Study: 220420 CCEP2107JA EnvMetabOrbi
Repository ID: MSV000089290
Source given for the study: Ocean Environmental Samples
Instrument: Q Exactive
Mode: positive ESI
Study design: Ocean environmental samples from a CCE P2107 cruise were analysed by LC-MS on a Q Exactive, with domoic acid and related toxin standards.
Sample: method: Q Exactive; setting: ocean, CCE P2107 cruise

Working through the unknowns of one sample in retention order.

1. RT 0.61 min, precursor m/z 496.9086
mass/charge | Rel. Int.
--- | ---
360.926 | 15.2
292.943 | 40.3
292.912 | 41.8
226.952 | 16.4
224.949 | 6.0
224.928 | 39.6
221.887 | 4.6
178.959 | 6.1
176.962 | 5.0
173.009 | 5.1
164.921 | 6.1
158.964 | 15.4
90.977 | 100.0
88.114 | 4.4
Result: Likely inorganic or metal-containing ion. Confidence 0.80.

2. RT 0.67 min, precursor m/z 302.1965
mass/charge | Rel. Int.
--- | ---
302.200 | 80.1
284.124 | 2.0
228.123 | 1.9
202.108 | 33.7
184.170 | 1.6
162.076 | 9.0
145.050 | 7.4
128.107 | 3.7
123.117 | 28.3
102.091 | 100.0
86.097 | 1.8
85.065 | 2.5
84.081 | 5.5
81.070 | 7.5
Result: Formula candidates: C15H28NO5+ (92% of fragment height). If right, neutral C15H27NO5, [M+H]+. Under C15H28NO5+: fragments: 202.108 C9H16NO4+, 162.076 C6H12NO4+, 145.050 C6H9O4+, 123.117 C9H15+, 102.091 C5H12NO+, 84.081 C5H10N+, 81.070 C6H9+. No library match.

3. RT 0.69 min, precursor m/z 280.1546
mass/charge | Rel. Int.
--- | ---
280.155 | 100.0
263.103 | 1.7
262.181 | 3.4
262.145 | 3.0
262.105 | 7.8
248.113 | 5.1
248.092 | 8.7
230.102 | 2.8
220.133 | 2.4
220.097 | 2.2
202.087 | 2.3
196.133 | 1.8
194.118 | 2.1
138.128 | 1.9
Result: Best ion formula, uncertain: C15H22NO4+.

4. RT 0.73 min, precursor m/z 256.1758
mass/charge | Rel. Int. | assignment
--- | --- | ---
239.149 | 83.3 | C10H23O6+
238.141 | 2.0 | 
238.106 | 2.7 | 
238.070 | 2.6 | 
196.133 | 3.0 | 
195.123 | 5.3 | C8H19O5+
182.118 | 2.2 | 
177.112 | 9.5 | C8H17O4+
164.107 | 2.0 | 
151.097 | 6.0 | C6H15O4+
133.086 | 70.6 | C6H13O3+
97.028 | 2.1 | 
89.060 | 100.0 | C4H9O2+
87.044 | 2.2 | 
Result: Likely pentaethylene glycol, OCCOCCOCCOCCOCCO or a close isomer (C10H22O6, [M+NH4]+). Class: Organooxygen compounds. Confidence 0.75.
Chance of each structure for C10H22O6 [M+NH4]+: pentaethylene glycol, OCCOCCOCCOCCOCCO (46%); something else (54%)

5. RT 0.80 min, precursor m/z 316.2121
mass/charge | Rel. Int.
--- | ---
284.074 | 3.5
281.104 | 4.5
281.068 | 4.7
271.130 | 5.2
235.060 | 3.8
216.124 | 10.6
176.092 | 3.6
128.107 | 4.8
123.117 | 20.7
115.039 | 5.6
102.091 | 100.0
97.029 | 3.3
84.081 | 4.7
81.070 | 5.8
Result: Formula candidates: C16H30NO5+ (63% of fragment height). If right, neutral C16H29NO5, [M+H]+. Under C16H30NO5+: assigned ions: 216.124 C10H18NO4+, 128.107 C7H14NO+, 123.117 C9H15+, 115.039 C5H7O3+, 102.091 C5H12NO+, 84.081 C5H10N+, 81.070 C6H9+. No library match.

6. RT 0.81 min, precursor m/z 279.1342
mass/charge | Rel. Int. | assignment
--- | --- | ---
279.135 | 100.0 | C14H19N2O4+ precursor
262.108 | 4.4 | C14H16NO4+
261.127 | 9.8 | 
261.086 | 6.6 | 
247.108 | 4.8 | C13H15N2O3+
235.109 | 3.7 | 
184.062 | 3.1 | C8H10NO4+
149.024 | 57.3 | C8H5O3+
147.092 | 6.1 | C9H11N2+
127.039 | 5.1 | C6H7O3+
126.055 | 5.7 | C6H8NO2+
99.044 | 3.1 | C5H7O2+
97.028 | 2.9 | C5H5O2+
95.049 | 2.9 | C6H7O+
Result: Best ion formula, uncertain: C14H19N2O4+. This spectrum alone may not be enough to confirm it. Confidence 0.75.

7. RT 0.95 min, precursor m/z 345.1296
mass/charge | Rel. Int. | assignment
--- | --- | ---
330.105 | 19.9 | 
328.103 | 31.4 | C14H18NO8+
322.128 | 14.3 | 
310.096 | 27.2 | 
299.123 | 61.6 | 
286.117 | 22.8 | C12H18N2O6+•
283.111 | 14.0 | 
269.114 | 18.5 | C12H17N2O5+
267.097 | 18.7 | C12H15N2O5+
264.089 | 14.0 | 
242.127 | 100.0 | C11H18N2O4+•
149.071 | 19.7 | C8H9N2O+
111.044 | 14.3 | C6H7O2+
102.055 | 16.0 | C4H8NO2+
Result: Best ion formula, uncertain: C14H21N2O8+. Confidence 0.69.

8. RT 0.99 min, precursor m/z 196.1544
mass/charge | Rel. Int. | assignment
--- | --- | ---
178.085 | 8.5 | 
166.072 | 10.1 | 
164.057 | 8.0 | 
147.065 | 16.2 | 
136.076 | 5.5 | 
129.055 | 18.4 | 
115.039 | 10.2 | 
101.060 | 10.8 | C5H9O2+
99.044 | 13.9 | C5H7O2+
97.029 | 9.7 | 
89.060 | 5.0 | C4H9O2+
87.044 | 100.0 | C4H7O2+
85.029 | 16.6 | C4H5O2+
75.044 | 41.7 | C3H7O2+
Result: Likely formula C8H18O4 ([M+NH4]+, ion C8H22NO4+). Confidence 0.85.

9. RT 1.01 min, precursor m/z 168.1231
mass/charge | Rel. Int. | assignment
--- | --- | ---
151.097 | 52.3 | C6H15O4+
150.092 | 1.6 | 
150.055 | 1.9 | 
140.070 | 1.0 | 
133.086 | 12.4 | C6H13O3+
126.055 | 1.4 | 
107.070 | 4.6 | C4H11O3+ (*OCCOCCO)
89.060 | 100.0 | C4H9O2+ (*CCOCCO)
Result: Likely Triethylene glycol, OCCOCCOCCO (C6H14O4, [M+NH4]+). Class: Organooxygen compounds. Confidence 0.81.
Chance of each structure for C6H14O4 [M+NH4]+: Triethylene glycol, OCCOCCOCCO (81%); something else (19%)

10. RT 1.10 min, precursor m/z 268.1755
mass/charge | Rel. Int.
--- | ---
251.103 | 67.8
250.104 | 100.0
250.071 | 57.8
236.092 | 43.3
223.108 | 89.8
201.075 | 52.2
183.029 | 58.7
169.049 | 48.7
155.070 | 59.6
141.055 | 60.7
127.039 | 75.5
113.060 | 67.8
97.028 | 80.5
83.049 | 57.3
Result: Best ion formula, uncertain: C11H26NO6+. This spectrum alone may not be enough to confirm it.

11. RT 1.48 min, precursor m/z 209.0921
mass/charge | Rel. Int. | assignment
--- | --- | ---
209.092 | 100.0 | C10H13N2O3+ precursor
192.066 | 38.7 | C10H10NO3+
191.081 | 19.2 | C10H11N2O2+
174.055 | 20.5 | C10H8NO2+
163.097 | 13.4 | 
150.055 | 16.7 | C8H8NO2+
149.096 | 9.7 | 
146.060 | 34.4 | C9H8NO+
136.076 | 19.4 | C8H10NO+
120.045 | 11.4 | C7H6NO+
103.039 | 38.6 | C4H7O3+
94.065 | 45.5 | C6H8N+
89.060 | 13.3 | C4H9O2+
87.044 | 38.9 | C4H7O2+
Result: Likely Kynurenine, Nc1ccccc1C(=O)CC(N)C(=O)O or a close isomer (C10H12N2O3, [M+H]+). Confidence 0.74.
Chance of each structure for C10H12N2O3 [M+H]+: Kynurenine, Nc1ccccc1C(=O)CC(N)C(=O)O (49%); something else (51%)

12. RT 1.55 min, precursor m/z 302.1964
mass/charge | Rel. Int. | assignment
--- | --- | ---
302.197 | 100.0 | C15H28NO5+ precursor
284.119 | 7.3 | 
284.079 | 3.0 | 
267.124 | 3.6 | 
267.088 | 3.3 | 
257.115 | 4.3 | 
202.108 | 78.1 | C9H16NO4+
162.076 | 21.1 | C6H12NO4+
145.050 | 20.6 | C6H9O4+ (*CCOC(=O)CCC(=O)O)
123.117 | 5.8 | C9H15+
102.092 | 13.2 | C5H12NO+
85.065 | 4.2 | C5H9O+
84.081 | 3.9 | C5H10N+ tetrahydropyridinium (piperidine type)
81.070 | 3.3 | C6H9+
Result: Likely CC1(C)CC(O)CC(C)(C)N1CCOC(=O)CCC(=O)O (C15H27NO5, [M+H]+). Confidence 0.70.
Chance of each structure for C15H27NO5 [M+H]+: CC1(C)CC(O)CC(C)(C)N1CCOC(=O)CCC(=O)O (70%); something else (30%)

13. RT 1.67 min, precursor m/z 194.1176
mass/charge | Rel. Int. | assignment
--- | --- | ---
194.118 | 100.0 | C11H16NO2+ precursor
176.106 | 3.2 | C11H14NO+
176.071 | 5.5 | 
166.087 | 2.6 | C9H12NO2+
162.091 | 1.9 | C10H12NO+
152.071 | 1.6 | C8H10NO2+
152.057 | 1.9 | 
148.112 | 3.8 | C10H14N+
148.076 | 1.8 | C9H10NO+
147.117 | 1.7 | 
135.044 | 5.2 | C8H7O2+
121.089 | 4.9 | C8H11N+•
91.054 | 1.1 | C7H7+
85.029 | 1.0 | C4H5O2+
Result: Likely formula C11H15NO2 ([M+H]+, ion C11H16NO2+). Confidence 0.87.

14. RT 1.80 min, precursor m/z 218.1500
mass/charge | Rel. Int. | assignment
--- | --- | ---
218.153 | 22.3 | 
172.133 | 10.8 | 
168.102 | 7.9 | 
159.113 | 9.0 | C7H15N2O2+
158.082 | 9.8 | C7H12NO3+
147.113 | 77.9 | C6H15N2O2+
130.086 | 100.0 | C6H12NO2+
129.102 | 11.3 | C6H13N2O+
126.055 | 22.3 | C6H8NO2+
112.076 | 18.0 | C6H10NO+
98.060 | 7.7 | C5H8NO+
88.076 | 10.0 | C4H10NO+
88.039 | 11.8 | C3H6NO2+
84.045 | 9.7 | C4H6NO+
Result: Best ion formula, uncertain: C9H20N3O3+. Class: Carboxylic acids and derivatives. Confidence 0.79.

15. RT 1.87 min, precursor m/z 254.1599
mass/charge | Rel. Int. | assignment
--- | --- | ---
237.125 | 20.1 | 
236.091 | 37.4 | 
209.103 | 100.0 | C8H17O6+
205.071 | 21.6 | 
191.092 | 26.0 | C8H15O5+
187.060 | 36.6 | 
173.045 | 21.8 | 
169.050 | 30.0 | 
163.097 | 75.5 | C7H15O4+
155.034 | 56.6 | 
127.039 | 28.9 | C6H7O3+
111.044 | 32.4 | C6H7O2+
103.039 | 28.9 | C4H7O3+
87.044 | 72.5 | C4H7O2+
Result: Best ion formula, uncertain: C10H24NO6+. Confidence 0.59.
